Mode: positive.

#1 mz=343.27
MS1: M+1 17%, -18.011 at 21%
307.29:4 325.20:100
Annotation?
Tentative composition C20H39O2S+. This spectrum alone may not be enough to confirm it. Retention 4546 s. Energy setting: 35.

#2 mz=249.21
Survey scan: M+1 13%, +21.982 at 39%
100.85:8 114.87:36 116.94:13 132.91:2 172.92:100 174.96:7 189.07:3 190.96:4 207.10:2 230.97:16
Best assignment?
Tentative composition C13H29O4+. This spectrum alone may not be enough to confirm it. Retention 4547 s. Energy setting: 35.

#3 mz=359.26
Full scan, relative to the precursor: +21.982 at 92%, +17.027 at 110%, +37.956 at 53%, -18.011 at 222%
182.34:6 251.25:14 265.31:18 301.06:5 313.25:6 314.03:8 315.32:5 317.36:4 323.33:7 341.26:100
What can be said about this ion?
Tentative composition C23H35O3+. This spectrum alone may not be enough to confirm it. Retention 4548 s. Energy setting: 35.

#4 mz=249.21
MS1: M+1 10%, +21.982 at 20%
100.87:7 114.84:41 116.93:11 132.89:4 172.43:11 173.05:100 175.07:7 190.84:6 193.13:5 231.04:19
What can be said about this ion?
Tentative composition C13H29O4+. This spectrum alone may not be enough to confirm it. Retention 4550 s. Energy setting: 35.

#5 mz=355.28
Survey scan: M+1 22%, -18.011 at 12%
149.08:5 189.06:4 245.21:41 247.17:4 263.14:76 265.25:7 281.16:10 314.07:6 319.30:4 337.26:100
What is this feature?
Tentative composition C21H39O4+. This spectrum alone may not be enough to confirm it. Retention 4570 s. Energy setting: 35.

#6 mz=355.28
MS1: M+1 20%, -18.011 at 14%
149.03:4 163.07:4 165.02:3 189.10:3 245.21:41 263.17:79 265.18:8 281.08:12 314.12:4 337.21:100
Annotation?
Tentative composition C21H39O4+. This spectrum alone may not be enough to confirm it. Retention 4579 s. Energy setting: 35.

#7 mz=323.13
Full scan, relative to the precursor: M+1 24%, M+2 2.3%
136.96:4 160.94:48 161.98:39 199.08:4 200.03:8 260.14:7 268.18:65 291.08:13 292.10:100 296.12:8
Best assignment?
Tentative composition C20H19O4+. This spectrum alone may not be enough to confirm it. Retention 4614 s. Energy setting: 35.

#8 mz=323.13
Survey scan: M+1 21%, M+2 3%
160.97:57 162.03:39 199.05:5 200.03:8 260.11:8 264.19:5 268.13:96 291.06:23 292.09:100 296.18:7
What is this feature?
Tentative composition C20H19O4+. This spectrum alone may not be enough to confirm it. Retention 4617 s. Energy setting: 35.

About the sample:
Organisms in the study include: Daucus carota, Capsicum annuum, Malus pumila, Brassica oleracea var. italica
Mass spectrometer: LTQ-FT (Thermo Fisher Scientific)
Sample metadata: organism: Daucus carota; tissue: root; isolate: KDRI2022_SE62_KP003
Title: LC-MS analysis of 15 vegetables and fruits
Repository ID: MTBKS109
